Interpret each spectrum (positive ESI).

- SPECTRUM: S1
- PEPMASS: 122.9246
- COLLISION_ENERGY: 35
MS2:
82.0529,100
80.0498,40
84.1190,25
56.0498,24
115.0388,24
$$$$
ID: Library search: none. No confident formula. The spectrum may be mixed. Observed at 27 s.

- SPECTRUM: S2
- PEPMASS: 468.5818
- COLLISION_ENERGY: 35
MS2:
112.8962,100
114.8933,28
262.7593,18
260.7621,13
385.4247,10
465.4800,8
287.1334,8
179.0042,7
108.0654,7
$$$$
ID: Likely inorganic or metal-containing ion. Observed at 48 s.

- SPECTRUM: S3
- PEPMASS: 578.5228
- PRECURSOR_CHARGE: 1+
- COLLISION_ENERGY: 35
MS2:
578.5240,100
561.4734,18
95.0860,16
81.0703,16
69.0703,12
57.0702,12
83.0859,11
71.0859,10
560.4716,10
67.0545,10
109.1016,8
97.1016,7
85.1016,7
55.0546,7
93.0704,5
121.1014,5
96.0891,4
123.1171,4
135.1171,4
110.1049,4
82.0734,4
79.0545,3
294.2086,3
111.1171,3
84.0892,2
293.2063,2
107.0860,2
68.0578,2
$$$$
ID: Composition C37H69O4+; not identified further. What was isolated is the M+1 isotope of that ion. Observed at 61 s.

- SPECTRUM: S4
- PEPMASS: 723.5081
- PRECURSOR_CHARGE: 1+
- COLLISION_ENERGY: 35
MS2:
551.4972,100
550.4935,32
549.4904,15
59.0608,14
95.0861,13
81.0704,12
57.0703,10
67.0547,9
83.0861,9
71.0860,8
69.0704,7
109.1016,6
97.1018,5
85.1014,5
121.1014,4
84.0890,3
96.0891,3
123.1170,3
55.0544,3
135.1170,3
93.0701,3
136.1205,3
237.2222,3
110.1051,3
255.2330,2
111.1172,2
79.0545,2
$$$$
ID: Tentative composition C38H74O10P+. Observed at 63 s.

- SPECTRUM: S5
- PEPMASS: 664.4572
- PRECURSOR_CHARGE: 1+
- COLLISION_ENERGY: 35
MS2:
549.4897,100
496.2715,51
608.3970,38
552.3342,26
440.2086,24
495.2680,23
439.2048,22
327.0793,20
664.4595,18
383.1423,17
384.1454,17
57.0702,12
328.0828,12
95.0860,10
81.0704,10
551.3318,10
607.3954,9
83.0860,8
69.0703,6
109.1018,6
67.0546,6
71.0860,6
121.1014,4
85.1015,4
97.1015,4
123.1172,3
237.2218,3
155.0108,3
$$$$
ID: Composition C42H64O4P+; not identified further. What was isolated is the M+1 isotope of that ion. Observed at 63 s.

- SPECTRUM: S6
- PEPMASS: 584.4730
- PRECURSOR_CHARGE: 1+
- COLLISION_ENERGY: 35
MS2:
89.0603,100 C4H9O2+
133.0865,54 C6H13O3+
567.4488,46 C30H63O9+
71.0860,28 C5H11+
177.1128,21 C8H17O4+
85.1016,19 C6H13+
584.4756,17 C30H66NO9+ precursor
285.2799,14 C18H37O2+
371.2289,13 C16H35O9+
329.3063,9
73.0652,8 C4H9O+
57.0703,6 C4H9+
117.0915,6 C6H13O2+
221.1390,6 C10H21O5+
87.0445,5 C4H7O2+
97.1016,5 C7H13+
83.0860,4 C6H11+
69.0703,4
283.1761,3
111.1173,3
241.2534,3
523.4225,3
479.3967,2
327.2026,2
265.1654,2
$$$$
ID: [M+NH4]+ of C30H62O9; a weak lead is CCCCCCCCCCCCCCOCCOCCOCCOCCOCCOCCOCCOCCO or something close to it. Likely class: Organooxygen compounds. Observed at 67 s.
Chance of each structure for C30H62O9 [M+NH4]+: 0.69 CCCCCCCCCCCCCCOCCOCCOCCOCCOCCOCCOCCOCCO | 0.31 other

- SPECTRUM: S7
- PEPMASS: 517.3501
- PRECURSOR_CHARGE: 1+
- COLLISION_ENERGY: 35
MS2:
517.3518,100 C26H54KO7+ precursor
147.0810,83 C10H11O+
111.0810,12 C7H11O+
171.1021,10 C9H15O3+
153.0916,10 C9H13O2+
335.1864,10
353.1970,7
189.1129,3 C9H17O4+
165.0917,3 C10H13O2+
85.0652,3
109.0653,3
81.0703,3
81.0339,3
91.0546,2
69.0339,2
93.0703,2
57.0700,2
127.0755,2
163.0758,2
71.0493,2
123.0806,2
135.0806,2
79.0544,2
$$$$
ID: [M+K]+ of C26H54O7; a weak lead is 3,6,9,12,15,18-Hexaoxadotriacontan-1-ol, CCCCCCCCCCCCCCOCCOCCOCCOCCOCCOCCO or something close to it. Likely class: Organooxygen compounds. Another ion of the same compound would help confirm this. Observed at 68 s.

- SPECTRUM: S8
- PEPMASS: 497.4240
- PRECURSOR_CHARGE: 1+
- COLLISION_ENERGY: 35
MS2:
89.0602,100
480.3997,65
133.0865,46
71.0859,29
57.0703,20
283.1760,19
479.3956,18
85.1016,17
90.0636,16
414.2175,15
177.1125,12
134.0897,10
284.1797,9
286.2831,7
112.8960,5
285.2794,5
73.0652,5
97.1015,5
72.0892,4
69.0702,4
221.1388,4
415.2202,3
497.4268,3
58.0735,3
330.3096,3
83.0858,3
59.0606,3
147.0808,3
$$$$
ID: Ion C26H58NO7+, likely [M+NH4]+ of C26H54O7; structure open. What was isolated is the M+1 isotope of that ion. Observed at 70 s.

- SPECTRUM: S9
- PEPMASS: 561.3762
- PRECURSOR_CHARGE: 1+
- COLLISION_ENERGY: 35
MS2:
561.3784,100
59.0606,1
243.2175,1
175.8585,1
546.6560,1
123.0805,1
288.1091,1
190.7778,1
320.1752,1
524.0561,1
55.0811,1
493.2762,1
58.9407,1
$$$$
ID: Composition C28H58KO8+; not identified further. Another ion of the same compound would help confirm this. Observed at 70 s.

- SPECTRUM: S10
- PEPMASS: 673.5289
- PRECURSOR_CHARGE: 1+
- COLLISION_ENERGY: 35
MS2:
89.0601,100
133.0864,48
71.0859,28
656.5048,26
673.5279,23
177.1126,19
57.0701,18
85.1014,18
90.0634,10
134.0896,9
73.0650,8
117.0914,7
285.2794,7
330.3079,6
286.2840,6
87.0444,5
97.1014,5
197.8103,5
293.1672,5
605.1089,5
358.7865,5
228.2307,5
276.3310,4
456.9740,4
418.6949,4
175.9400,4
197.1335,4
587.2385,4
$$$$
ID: Ion C34H74NO11+, likely [M+NH4]+ of C34H70O11; structure open. What was isolated is the M+1 isotope of that ion. Observed at 71 s.

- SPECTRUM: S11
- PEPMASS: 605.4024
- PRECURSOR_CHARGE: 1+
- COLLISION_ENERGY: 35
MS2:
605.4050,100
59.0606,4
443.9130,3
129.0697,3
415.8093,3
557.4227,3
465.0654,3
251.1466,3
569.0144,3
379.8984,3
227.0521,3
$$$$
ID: Composition C30H62KO9+; not identified further. Another ion of the same compound would help confirm this. Observed at 71 s.

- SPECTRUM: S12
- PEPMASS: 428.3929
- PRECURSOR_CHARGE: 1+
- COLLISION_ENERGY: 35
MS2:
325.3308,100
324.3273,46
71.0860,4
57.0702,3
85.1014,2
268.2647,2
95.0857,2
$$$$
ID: Composition C25H51N2O3+; not identified further. What was isolated is the M+1 isotope of that ion. Observed at 84 s.

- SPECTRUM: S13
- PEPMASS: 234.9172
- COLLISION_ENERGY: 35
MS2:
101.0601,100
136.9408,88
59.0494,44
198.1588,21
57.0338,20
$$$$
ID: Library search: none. No confident formula. Mass differences fit H3PO4 to 136.9408. The spectrum may be mixed. Observed at 96 s.

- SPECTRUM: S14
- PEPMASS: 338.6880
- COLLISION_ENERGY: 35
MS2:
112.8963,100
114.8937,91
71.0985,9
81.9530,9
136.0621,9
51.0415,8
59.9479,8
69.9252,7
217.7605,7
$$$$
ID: Likely inorganic or metal-containing ion. Observed at 96 s.

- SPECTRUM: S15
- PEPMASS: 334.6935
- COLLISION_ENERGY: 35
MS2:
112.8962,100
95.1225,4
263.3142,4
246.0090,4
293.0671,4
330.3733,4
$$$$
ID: Likely inorganic or metal-containing ion. This scan alone may not settle the call. Observed at 98 s.

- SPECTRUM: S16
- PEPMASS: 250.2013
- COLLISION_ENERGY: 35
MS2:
57.0339,100 C3H5O+
59.0495,43 C3H7O+
157.1228,16 C9H17O2+
99.0807,12 C6H11O+
115.0758,7 C6H11O2+
81.0701,7 C6H9+
120.0392,6
225.0601,6
122.9282,5
93.9942,5
137.9330,5
114.8940,5
$$$$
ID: Tentative composition C12H28NO4+. Observed at 101 s.
Chance of each structure for C12H24O4 [M+NH4]+: 0.31 C=CCOCC(C)OCC(C)OCC(C)O | 0.05 2-[2-(2-prop-2-enoxypropoxy)propoxy]propan-1-ol, C=CCOC(C)COC(C)COC(C)CO | 0.64 other

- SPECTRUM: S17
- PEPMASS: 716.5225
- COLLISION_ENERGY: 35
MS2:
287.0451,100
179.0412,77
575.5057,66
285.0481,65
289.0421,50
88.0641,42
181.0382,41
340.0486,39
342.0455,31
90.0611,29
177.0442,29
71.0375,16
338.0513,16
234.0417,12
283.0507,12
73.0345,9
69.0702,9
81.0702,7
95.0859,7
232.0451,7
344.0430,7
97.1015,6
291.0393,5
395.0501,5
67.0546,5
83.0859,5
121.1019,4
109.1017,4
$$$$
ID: Tentative composition C39H75NO8P+. The spectrum may be mixed. Observed at 112 s.

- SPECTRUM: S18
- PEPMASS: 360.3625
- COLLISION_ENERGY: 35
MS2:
360.3637,100 C25H46N+ precursor
91.0547,57 C7H7+
268.3009,22 C18H38N+
58.0655,20 C3H8N+
116.0533,6
102.0917,5
88.0219,4
$$$$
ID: Likely Cetalkonium, CCCCCCCCCCCCCCCC[N+](C)(C)Cc1ccccc1 or a close isomer (C25H46N, [M]+). Likely class: Benzene and substituted derivatives. Observed at 133 s.
Chance of each structure for C25H46N [M]+: 0.85 Cetalkonium, CCCCCCCCCCCCCCCC[N+](C)(C)Cc1ccccc1 | 0.15 other

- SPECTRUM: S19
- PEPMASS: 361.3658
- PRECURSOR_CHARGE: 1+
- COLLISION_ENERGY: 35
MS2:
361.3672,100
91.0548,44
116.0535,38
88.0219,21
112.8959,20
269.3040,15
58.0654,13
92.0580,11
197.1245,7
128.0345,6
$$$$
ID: Composition C25H46N+; not identified further. What was isolated is the M+1 isotope of that ion. Observed at 137 s.

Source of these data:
Source: Vibrio cholerae
Mass spectrometer: Thermo Fusion Orbitrap
Study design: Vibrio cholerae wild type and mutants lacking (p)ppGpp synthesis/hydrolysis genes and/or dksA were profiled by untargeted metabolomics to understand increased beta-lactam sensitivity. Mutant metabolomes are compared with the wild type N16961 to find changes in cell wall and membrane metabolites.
Method: hilic pos
Strain: N16961 background
Material: bacterial cells
Genotype: wild type
Project: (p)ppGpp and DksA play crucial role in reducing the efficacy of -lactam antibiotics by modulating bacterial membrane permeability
